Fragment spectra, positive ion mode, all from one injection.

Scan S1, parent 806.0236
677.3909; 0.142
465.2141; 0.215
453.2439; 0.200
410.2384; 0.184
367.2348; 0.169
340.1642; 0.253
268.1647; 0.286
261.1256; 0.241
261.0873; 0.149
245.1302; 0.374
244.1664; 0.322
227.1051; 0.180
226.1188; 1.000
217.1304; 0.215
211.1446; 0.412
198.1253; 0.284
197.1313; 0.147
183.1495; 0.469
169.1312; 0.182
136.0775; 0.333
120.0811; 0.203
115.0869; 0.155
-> By mass alone: 120.0811 C8H10N+, 115.0869 C5H11N2O+. Observed at 290 s.

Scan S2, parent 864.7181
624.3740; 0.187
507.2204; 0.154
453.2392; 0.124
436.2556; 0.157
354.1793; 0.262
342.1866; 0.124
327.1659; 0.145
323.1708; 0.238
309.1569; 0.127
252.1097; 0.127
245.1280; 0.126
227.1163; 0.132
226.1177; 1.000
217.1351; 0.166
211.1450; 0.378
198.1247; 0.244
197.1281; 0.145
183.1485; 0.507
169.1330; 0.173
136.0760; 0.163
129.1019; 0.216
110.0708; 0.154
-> By mass alone: 136.0760 C8H10NO+, 110.0708 C5H8N3+. Observed at 297 s.

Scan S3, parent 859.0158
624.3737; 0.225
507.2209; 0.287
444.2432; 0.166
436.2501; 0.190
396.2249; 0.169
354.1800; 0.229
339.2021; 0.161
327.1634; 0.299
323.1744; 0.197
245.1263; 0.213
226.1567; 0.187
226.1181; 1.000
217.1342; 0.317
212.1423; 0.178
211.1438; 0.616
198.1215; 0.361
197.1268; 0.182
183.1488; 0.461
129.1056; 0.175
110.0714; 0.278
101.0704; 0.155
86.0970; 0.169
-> By mass alone: 101.0704 C4H9N2O+, 86.0970 C5H12N+. Observed at 311 s.

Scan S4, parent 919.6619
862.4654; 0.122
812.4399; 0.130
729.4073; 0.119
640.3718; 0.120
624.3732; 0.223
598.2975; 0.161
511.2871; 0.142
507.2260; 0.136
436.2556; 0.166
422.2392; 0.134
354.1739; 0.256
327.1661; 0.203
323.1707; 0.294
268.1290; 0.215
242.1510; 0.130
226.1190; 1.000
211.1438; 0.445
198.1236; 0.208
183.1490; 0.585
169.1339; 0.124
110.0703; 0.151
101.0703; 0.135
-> By mass alone: 169.1339 C9H17N2O+, 110.0703 C5H8N3+, 101.0703 C4H9N2O+. Observed at 313 s.

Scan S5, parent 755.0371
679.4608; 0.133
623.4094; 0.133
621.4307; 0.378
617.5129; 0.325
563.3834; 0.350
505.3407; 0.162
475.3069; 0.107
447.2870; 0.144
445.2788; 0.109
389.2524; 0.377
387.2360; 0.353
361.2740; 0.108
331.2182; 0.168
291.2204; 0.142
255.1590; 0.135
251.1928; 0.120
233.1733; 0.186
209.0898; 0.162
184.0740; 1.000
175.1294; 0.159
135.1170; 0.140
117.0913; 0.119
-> By mass alone: 135.1170 C10H15+, 117.0913 C6H13O2+. Observed at 567 s.

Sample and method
Organism or sample type: Homo sapiens
MS platform: maXis
This injection: method: positive ESI, C18 RP-UPLC, maXis Impact, 5 uL injection; material: breast milk; clinical group: healthy; extract: methanol-water (4:1)
Tags: breast milk, GNPS, SEED CMI
